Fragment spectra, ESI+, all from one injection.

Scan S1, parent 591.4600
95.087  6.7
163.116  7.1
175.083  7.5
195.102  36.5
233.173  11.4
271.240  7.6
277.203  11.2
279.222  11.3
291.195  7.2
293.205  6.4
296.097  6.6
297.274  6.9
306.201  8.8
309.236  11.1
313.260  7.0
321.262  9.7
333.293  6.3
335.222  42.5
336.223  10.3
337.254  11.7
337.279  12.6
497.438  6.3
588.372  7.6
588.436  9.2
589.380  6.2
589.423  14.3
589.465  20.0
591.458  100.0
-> Ion formula probably C36H63O6+. tR 526 s.

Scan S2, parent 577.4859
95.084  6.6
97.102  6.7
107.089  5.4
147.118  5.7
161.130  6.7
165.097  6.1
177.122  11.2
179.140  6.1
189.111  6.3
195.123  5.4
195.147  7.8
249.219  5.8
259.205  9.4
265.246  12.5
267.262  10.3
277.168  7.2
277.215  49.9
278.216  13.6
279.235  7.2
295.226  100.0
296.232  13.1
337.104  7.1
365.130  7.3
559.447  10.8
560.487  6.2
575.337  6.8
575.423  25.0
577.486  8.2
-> Ion formula probably C36H65O5+. This scan alone may not settle the call. tR 527 s.
Peak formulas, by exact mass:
- 97.102 C7H13+
- 147.118 C11H15+
- 189.111 C9H17O4+
- 195.123 C8H19O5+
- 259.205 C18H27O+
- 277.215 C18H29O2+
- 279.235 C18H31O2+
- 295.226 C18H31O3+
- 577.486 C36H65O5+ (precursor)

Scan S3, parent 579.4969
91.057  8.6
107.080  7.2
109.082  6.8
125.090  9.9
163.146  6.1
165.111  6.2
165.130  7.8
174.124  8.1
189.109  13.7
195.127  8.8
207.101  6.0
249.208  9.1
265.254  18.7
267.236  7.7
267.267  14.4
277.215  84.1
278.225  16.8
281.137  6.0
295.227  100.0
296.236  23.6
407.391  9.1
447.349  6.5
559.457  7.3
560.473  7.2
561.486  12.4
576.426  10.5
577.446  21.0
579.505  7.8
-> Ion formula probably C36H67O5+. tR 529 s.
Peak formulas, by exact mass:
- 165.111 C7H17O4+
- 207.101 C12H15O3+
- 249.208 C13H29O4+
- 265.254 C18H33O+
- 267.267 C18H35O+
- 277.215 C18H29O2+
- 295.227 C18H31O3+
- 407.391 C27H51O2+
- 561.486 C36H65O4+ loss of H2O
- 579.505 C36H67O5+ (precursor)

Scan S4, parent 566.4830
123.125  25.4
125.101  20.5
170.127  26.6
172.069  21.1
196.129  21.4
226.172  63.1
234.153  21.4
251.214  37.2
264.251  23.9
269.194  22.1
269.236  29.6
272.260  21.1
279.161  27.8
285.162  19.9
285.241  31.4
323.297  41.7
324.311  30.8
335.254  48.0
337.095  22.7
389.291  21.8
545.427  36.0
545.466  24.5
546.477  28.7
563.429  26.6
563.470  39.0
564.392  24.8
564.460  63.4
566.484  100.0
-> Neutral losses: HF to 546.477. Formula: undetermined. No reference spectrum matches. tR 529 s.

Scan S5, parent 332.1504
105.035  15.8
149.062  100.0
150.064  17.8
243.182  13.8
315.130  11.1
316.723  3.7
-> Ion formula probably C18H22NO5+. This scan alone may not settle the call. Much of the strong signal is not assigned to this ion. tR 531 s.

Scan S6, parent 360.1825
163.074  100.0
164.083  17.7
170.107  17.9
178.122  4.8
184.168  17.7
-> Tentatively Di(propylene glycol) dibenzoate, CC(COCC(C)OC(=O)c1ccccc1)OC(=O)c1ccccc1 or a related isomer (C20H22O5, [M+NH4]+). This scan alone may not settle the call. tR 536 s.
Ranked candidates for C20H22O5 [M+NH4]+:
- Di(propylene glycol) dibenzoate, CC(COCC(C)OC(=O)c1ccccc1)OC(=O)c1ccccc1, p=0.23
- 2-(2-benzoyloxypropoxy)propyl benzoate, CC(COC(=O)c1ccccc1)OCC(C)OC(=O)c1ccccc1, p=0.08
- 2-(1-benzoyloxypropan-2-yloxy)propyl benzoate, CC(COC(=O)c1ccccc1)OC(C)COC(=O)c1ccccc1, p=0.07
- 3-(3-benzoyloxypropoxy)propyl benzoate, O=C(OCCCOCCCOC(=O)c1ccccc1)c1ccccc1, p=0.06
- none of these, p=0.56
Peak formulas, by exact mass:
- 163.074 C10H11O2+
- 178.122 C11H16NO+

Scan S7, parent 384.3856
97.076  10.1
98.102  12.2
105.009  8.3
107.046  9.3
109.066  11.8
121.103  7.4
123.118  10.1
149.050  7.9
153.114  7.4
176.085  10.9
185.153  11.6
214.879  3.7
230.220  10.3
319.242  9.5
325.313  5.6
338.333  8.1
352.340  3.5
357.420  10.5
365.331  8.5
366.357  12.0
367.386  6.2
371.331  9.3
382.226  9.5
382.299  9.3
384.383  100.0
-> Ion formula probably C24H50NO2+. This scan alone may not settle the call. tR 537 s.

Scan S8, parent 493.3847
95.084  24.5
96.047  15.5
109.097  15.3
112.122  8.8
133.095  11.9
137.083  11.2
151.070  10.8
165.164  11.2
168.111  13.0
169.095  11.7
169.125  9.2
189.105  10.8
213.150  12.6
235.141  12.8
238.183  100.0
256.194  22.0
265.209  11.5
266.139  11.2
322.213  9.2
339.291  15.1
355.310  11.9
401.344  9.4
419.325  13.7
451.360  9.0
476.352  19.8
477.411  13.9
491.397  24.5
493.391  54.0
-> Small ions: 165.164 C12H21+. Formula: undetermined. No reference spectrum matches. tR 537 s.

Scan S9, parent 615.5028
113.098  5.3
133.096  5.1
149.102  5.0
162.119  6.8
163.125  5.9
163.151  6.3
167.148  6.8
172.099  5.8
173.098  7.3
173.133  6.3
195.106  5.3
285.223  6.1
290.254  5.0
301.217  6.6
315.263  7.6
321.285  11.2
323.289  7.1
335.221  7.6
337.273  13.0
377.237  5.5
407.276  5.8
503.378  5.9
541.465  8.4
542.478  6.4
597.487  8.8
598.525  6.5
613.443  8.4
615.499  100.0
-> Ion formula probably C39H67O5+. This scan alone may not settle the call. tR 537 s.

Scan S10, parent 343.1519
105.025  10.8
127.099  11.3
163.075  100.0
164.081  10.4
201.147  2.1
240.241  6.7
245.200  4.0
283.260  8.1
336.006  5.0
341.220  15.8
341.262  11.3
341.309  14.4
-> [M+H]+ of C20H22O5, probably Di(propylene glycol) dibenzoate, CC(COCC(C)OC(=O)c1ccccc1)OC(=O)c1ccccc1. tR 540 s.
Ranked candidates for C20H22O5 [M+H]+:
- Di(propylene glycol) dibenzoate, CC(COCC(C)OC(=O)c1ccccc1)OC(=O)c1ccccc1, p=0.81
- none of these, p=0.19
Peak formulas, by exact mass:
- 163.075 C10H11O2+

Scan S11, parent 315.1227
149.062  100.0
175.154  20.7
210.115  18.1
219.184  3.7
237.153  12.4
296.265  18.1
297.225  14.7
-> Ion formula probably C18H19O5+. This scan alone may not settle the call. Much of the strong signal is not assigned to this ion. tR 543 s.

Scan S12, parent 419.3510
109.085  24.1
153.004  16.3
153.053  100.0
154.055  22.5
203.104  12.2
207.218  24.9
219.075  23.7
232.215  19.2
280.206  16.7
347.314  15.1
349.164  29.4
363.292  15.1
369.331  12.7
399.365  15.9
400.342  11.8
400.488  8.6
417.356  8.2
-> Ion formula probably C27H47O3+. This scan alone may not settle the call. tR 543 s.

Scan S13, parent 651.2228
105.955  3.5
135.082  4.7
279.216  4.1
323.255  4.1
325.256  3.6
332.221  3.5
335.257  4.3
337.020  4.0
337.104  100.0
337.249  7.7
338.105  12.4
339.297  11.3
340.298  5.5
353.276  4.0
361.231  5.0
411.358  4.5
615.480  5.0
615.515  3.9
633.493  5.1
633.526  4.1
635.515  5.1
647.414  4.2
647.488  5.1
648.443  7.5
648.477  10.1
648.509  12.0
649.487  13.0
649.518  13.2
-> The ion is C36H36NaO10+. This scan alone may not settle the call. tR 543 s.

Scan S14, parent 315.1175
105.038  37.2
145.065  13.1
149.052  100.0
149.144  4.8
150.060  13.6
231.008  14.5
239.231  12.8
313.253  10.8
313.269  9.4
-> Ion formula probably C16H20NaO5+. This scan alone may not settle the call. Much of the strong signal is not assigned to this ion. tR 544 s.

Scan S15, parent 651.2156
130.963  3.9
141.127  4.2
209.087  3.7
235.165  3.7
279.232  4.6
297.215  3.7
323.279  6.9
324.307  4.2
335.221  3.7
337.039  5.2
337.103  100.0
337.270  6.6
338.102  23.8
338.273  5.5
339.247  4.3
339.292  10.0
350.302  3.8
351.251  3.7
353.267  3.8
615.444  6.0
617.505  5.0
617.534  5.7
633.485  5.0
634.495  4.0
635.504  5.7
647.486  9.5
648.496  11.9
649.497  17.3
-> The ion is C36H36NaO10+. This scan alone may not settle the call. tR 544 s.
Peak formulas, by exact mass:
- 141.127 C9H17O+

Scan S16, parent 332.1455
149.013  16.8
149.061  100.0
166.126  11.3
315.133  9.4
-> The ion is C18H22NO5+. This scan alone may not settle the call. tR 544 s.
Ranked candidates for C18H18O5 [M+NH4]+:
- Diethylene glycol dibenzoate, O=C(OCCOCCOC(=O)c1ccccc1)c1ccccc1, p=0.30
- none of these, p=0.70
Peak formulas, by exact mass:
- 149.061 C9H9O2+

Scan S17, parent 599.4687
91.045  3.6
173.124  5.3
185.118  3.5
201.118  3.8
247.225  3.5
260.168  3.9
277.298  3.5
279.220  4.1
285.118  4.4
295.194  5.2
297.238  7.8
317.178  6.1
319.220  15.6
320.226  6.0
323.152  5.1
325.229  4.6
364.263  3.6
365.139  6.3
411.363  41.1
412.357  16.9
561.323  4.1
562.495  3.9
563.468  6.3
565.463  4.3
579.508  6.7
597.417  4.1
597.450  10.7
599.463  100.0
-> Ion formula probably C38H63O5+. This scan alone may not settle the call. tR 548 s.

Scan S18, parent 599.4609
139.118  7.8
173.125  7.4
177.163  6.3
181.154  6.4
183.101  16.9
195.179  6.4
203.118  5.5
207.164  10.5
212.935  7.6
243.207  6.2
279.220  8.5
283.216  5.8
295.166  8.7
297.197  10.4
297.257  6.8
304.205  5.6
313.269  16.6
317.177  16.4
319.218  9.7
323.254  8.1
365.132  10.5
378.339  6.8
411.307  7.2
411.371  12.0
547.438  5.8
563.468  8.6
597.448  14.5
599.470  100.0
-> Ion formula probably C38H63O5+. This scan alone may not settle the call. tR 550 s.

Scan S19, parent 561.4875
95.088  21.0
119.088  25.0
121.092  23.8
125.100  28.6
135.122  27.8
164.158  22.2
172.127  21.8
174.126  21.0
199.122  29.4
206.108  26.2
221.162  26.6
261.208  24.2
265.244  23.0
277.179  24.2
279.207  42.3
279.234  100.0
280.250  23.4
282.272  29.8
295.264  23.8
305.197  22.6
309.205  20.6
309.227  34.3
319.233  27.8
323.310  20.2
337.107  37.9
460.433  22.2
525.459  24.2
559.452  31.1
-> Ion formula probably C36H65O4+. This scan alone may not settle the call. Much of the strong signal is not assigned to this ion. tR 556 s.

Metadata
Source: Homo sapiens
Acquired on: maXis
Preparation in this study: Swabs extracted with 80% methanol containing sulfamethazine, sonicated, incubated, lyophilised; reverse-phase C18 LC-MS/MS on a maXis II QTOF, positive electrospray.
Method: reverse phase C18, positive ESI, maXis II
Clinical group: deceased
Material: skin swab
Extract: 80% methanol
Treatment: decomposition of donor body outdoors
Data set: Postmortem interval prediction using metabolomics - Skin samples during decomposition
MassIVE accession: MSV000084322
